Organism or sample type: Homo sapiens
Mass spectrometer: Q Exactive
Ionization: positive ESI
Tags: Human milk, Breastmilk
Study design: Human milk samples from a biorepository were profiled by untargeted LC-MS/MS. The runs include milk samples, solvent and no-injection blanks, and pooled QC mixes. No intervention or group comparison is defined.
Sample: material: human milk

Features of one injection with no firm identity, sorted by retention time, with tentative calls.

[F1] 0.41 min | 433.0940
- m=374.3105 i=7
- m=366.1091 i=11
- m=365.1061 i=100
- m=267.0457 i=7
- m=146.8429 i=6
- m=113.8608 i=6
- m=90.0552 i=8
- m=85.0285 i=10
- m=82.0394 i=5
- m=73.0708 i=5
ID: Small ions: 90.0552 C3H8NO2+, 85.0285 C4H5O2+. No formula scored well. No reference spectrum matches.

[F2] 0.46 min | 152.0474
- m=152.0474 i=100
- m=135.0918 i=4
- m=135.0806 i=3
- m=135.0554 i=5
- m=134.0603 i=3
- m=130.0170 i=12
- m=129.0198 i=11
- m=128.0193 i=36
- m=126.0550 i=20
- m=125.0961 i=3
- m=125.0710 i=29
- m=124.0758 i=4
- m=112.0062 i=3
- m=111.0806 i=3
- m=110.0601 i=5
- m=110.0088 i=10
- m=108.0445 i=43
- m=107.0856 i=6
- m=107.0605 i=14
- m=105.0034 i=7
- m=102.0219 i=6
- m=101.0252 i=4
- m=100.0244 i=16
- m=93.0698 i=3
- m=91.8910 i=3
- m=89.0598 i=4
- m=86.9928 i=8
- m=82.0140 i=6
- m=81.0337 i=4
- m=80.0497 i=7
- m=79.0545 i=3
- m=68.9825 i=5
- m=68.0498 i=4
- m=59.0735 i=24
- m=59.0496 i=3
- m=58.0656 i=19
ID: Small ions: 108.0445 C6H6NO+, 89.0598 C4H9O2+, 81.0337 C5H5O+, 80.0497 C5H6N+, 79.0545 C6H7+, 68.0498 C4H6N+, 59.0496 C3H7O+, 58.0656 C3H8N+. No formula scored well. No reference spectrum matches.

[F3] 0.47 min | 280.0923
- m=280.0923 i=56 C8H20NNaO6P+ (precursor)
- m=221.0188 i=100 C5H11NaO6P+ (loss of C3H9N)
- m=201.1262 i=6
- m=150.0270 i=6
- m=149.0236 i=46
- m=138.1251 i=5 C7H17NNa+
- m=124.0034 i=7
- m=114.0788 i=5
- m=109.1017 i=6 C8H13+
- m=104.1071 i=85 C5H14NO+ choline
- m=86.0966 i=21 C5H12N+
- m=80.0322 i=5
- m=73.0268 i=5
- m=57.0704 i=7 C4H9+
ID: [M+Na]+ of C8H20NO6P, probably Glycero-3-phosphocholine, C[N+](C)(C)CCOP(=O)([O-])OCC(O)CO. Likely class: Glycerophospholipids. (p = 0.90).
Chance of each structure for C8H20NO6P [M+Na]+: 0.90 Glycero-3-phosphocholine, C[N+](C)(C)CCOP(=O)([O-])OCC(O)CO; 0.04 beta-glycerylphosphocholine, C[N+](C)(C)CCOP(=O)([O-])OC(CO)CO; 0.06 none of these

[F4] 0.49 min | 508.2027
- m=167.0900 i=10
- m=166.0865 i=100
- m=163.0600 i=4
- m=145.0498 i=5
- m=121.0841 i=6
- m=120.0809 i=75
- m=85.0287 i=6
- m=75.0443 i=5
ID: Small ions: 166.0865 C9H12NO2+, 145.0498 C6H9O4+, 120.0809 C8H10N+, 85.0287 C4H5O2+. Commonly read as 120.0809 (phenylalanine immonium), though other structures fit. No formula scored well. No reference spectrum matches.

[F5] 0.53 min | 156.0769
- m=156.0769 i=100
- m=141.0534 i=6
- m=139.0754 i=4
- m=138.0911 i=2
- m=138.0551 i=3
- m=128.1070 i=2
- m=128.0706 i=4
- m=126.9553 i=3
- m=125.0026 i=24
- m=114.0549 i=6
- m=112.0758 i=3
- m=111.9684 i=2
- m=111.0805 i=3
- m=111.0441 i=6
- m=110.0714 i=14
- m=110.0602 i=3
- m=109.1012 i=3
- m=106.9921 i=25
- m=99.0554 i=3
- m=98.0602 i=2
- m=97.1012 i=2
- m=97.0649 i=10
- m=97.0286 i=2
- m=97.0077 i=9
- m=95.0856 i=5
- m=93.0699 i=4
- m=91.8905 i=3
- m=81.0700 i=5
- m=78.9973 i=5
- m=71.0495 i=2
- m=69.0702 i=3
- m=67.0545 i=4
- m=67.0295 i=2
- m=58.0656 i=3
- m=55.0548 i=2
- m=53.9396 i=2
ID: Likely formula C6H9N3O2 ([M+H]+, ion C6H10N3O2+).

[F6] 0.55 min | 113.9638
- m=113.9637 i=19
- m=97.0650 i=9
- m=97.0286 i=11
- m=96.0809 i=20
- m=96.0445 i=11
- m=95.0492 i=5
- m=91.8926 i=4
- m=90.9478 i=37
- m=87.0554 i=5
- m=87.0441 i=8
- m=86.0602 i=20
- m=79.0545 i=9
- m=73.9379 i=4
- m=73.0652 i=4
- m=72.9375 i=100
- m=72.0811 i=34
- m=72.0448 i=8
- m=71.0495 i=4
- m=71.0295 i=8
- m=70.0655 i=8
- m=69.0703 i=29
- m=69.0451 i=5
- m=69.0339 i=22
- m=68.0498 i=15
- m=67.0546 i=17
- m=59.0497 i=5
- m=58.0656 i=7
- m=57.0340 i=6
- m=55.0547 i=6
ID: Reads as iron adduct ion (FeC2H4NO+). This scan alone may not settle the call. (p = 0.95)

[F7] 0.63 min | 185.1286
- m=185.1285 i=20 C9H17N2O2+ (precursor)
- m=143.1180 i=12 C7H15N2O+ (loss of C2H2O)
- m=127.0948 i=7
- m=126.0914 i=100 C7H12NO+ (loss of C2H5NO)
- m=125.1074 i=28 C7H13N2+ (loss of C2H4O2)
- m=125.0000 i=8
- m=100.0757 i=5 C5H10NO+ (loss of C4H7NO)
- m=98.0601 i=7 C5H8NO+ (loss of C4H9NO)
- m=86.0966 i=12 C5H12N+ (loss of C4H5NO2)
ID: Likely formula C9H16N2O2 ([M+H]+, ion C9H17N2O2+). (p = 0.72).
Chance of each structure for C9H16N2O2 [M+H]+: 0.39 N-[3-(2-oxopyrrolidin-1-yl)propyl]acetamide, CC(=O)NCCCN1CCCC1=O; 0.03 N-(4-acetamidobutyl)prop-2-enamide, C=CC(=O)NCCCCNC(C)=O (in silico); 0.58 none of these

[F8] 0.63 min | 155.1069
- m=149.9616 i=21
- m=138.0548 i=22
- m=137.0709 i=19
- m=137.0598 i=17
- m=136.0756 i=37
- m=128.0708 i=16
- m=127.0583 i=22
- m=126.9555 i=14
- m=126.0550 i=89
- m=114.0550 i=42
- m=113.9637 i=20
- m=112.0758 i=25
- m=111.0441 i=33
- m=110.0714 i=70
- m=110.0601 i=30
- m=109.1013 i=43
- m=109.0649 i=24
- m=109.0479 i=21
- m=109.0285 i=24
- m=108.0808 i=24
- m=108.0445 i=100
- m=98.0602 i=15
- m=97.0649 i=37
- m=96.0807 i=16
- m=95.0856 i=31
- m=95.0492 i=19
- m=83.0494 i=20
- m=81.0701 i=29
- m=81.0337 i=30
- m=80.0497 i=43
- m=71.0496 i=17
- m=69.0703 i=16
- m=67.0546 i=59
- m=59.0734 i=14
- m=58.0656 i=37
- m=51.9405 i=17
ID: Mass differences fit CH2O2 to 109.1013, C2H6O to 109.0649, C2H4O2 to 95.0856. Small ions: 112.0758 C6H10NO+, 111.0441 C6H7O2+, 110.0714 C5H8N3+, 110.0601 C6H8NO+, 109.1013 C8H13+, 109.0649 C7H9O+, 108.0808 C7H10N+, 98.0602 C5H8NO+, 97.0649 C6H9O+, 96.0807 C6H10N+, 95.0856 C7H11+, 95.0492 C6H7O+, 83.0494 C5H7O+, 81.0701 C6H9+, 81.0337 C5H5O+, 80.0497 C5H6N+, 71.0496 C4H7O+, 69.0703 C5H9+, 67.0546 C5H7+. Commonly read as 110.0714 (histidine immonium), though other structures fit. No formula scored well. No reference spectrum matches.

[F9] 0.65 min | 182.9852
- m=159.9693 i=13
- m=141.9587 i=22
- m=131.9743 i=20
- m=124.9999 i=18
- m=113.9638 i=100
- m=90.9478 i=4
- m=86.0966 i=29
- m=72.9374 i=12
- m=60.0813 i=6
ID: Likely inorganic or metal-containing ion. (p = 0.80)

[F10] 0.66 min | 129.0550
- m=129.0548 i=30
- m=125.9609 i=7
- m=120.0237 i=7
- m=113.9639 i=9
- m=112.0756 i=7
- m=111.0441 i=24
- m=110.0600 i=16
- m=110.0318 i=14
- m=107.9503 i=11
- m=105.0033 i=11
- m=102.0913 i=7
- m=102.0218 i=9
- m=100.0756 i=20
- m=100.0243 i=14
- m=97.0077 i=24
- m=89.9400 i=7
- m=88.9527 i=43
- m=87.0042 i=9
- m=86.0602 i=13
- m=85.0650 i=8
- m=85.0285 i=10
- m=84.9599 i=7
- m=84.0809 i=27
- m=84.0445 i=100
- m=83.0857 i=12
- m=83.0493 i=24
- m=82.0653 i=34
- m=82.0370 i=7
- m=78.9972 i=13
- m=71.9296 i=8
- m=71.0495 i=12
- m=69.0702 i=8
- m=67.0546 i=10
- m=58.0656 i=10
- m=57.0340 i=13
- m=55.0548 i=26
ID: Mass differences fit H2O to 111.0441, CH2O2 to 83.0493, C2H2O3 to 55.0548. Small ions: 111.0441 C6H7O2+, 85.0650 C5H9O+, 85.0285 C4H5O2+, 84.0445 C4H6NO+, 83.0493 C5H7O+, 71.0495 C4H7O+, 69.0702 C5H9+, 67.0546 C5H7+, 57.0340 C3H5O+. Commonly read as 84.0445 (glutamate or glutamine fragment), though other structures fit. No formula scored well. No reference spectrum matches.

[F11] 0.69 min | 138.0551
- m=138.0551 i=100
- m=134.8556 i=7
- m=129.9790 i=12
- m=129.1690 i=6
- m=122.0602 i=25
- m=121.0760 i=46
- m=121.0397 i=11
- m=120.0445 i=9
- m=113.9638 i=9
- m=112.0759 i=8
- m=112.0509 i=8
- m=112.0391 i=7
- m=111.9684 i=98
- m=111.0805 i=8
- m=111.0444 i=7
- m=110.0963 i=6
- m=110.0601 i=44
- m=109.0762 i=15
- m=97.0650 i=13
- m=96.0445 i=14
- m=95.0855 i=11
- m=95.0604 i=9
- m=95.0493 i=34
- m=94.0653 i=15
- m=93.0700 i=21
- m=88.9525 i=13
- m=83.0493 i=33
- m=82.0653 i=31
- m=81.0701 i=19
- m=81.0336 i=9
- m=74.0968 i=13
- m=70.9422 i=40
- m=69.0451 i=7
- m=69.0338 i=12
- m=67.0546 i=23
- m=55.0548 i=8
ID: The ion is C7H8NO2+.

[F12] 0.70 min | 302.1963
- m=302.1967 i=54 C15H28NO5+ (precursor)
- m=299.2439 i=6
- m=232.8792 i=6
- m=231.8916 i=7
- m=212.1716 i=6
- m=202.1197 i=6
- m=189.2128 i=7
- m=151.8131 i=7
- m=123.1169 i=38 C9H15+
- m=122.8663 i=6
- m=111.1169 i=24 C8H15+
- m=102.0914 i=100 C5H12NO+
- m=97.0303 i=6
- m=81.0701 i=7 C6H9+
- m=71.9819 i=7
- m=69.0703 i=15 C5H9+
ID: Likely formula C15H27NO5 ([M+H]+, ion C15H28NO5+). (p = 0.73).
Chance of each structure for C15H27NO5 [M+H]+: 0.34 CC1(C)CC(OC(=O)CCC(=O)O)CC(C)(C)N1CCO; 0.04 CCON1C(C)(C)CC(OC(=O)CCC(=O)O)CC1(C)C; 0.62 none of these

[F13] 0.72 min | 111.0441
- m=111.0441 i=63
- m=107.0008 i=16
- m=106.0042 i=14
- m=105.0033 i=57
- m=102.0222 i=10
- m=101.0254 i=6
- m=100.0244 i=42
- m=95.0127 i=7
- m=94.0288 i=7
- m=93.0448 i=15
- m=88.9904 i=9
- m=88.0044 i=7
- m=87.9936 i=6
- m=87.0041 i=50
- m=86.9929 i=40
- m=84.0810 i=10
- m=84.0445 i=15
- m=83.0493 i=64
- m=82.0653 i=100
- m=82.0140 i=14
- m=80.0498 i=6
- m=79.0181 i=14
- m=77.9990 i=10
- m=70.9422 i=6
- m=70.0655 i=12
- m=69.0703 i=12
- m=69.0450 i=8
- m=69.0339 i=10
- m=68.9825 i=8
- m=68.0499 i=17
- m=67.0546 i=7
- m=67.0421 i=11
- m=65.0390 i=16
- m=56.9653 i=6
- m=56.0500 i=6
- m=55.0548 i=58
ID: Mass differences fit CO to 83.0493, CH4O to 79.0181, CH2O2 to 65.0390. Small ions: 95.0127 C5H3O2+, 83.0493 C5H7O+, 79.0181 C5H3O+, 69.0450 C3H5N2+, 69.0339 C4H5O+, 67.0546 C5H7+, 65.0390 C5H5+. No formula scored well. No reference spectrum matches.

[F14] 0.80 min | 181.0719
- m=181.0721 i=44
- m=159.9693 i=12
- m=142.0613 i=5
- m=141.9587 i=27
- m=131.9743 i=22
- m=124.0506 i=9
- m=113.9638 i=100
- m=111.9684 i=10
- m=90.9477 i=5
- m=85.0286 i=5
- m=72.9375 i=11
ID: The ion is C7H9N4O2+. Much of the strong signal is not assigned to this ion.

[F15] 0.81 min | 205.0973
- m=205.0972 i=18 C11H13N2O2+ (precursor)
- m=189.0742 i=14
- m=188.0708 i=100 C11H10NO2+ (loss of NH3)
- m=187.0964 i=6
- m=187.0872 i=10 C11H11N2O+ (loss of H2O)
- m=169.0862 i=13
- m=164.0706 i=6 C9H10NO2+ (loss of C2H3N)
- m=163.1241 i=6
- m=159.0918 i=8 C10H11N2+ (loss of CH2O2)
- m=149.0233 i=6
- m=147.0636 i=8
- m=146.9820 i=21
- m=146.0601 i=69 C9H8NO+ (loss of C2H5NO)
- m=144.0807 i=10 C10H10N+ (loss of CH3NO2)
- m=141.1478 i=7
- m=138.0550 i=11 C7H8NO2+ (loss of C4H5N)
- m=132.0811 i=12 C9H10N+ (loss of C2H3NO2)
- m=128.0706 i=7 C6H10NO2+ (loss of C5H3N)
- m=109.0651 i=13 C7H9O+ (loss of C4H4N2O)
- m=108.0371 i=7
- m=95.0856 i=8 C7H11+
- m=95.0490 i=6 C6H7O+
- m=90.9767 i=16
- m=85.0286 i=16 C4H5O2+
- m=84.0446 i=7 C4H6NO+
- m=83.9300 i=6
- m=81.0338 i=39 C5H5O+
- m=80.0498 i=17 C5H6N+
- m=69.0338 i=10 C4H5O+
ID: Tentatively Tryptophan, NC(Cc1c[nH]c2ccccc12)C(=O)O (C11H12N2O2, [M+H]+). (p = 0.66).
Chance of each structure for C11H12N2O2 [M+H]+: 0.66 Tryptophan, NC(Cc1c[nH]c2ccccc12)C(=O)O; 0.34 none of these

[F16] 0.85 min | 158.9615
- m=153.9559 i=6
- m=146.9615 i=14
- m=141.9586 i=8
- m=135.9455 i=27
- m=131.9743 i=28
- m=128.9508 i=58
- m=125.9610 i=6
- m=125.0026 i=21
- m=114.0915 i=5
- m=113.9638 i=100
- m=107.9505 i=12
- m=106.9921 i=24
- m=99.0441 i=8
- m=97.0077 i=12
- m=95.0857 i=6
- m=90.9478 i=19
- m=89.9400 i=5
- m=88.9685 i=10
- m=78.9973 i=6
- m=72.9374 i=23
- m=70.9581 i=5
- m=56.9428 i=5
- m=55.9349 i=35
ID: Likely inorganic or metal-containing ion. (p = 0.80)
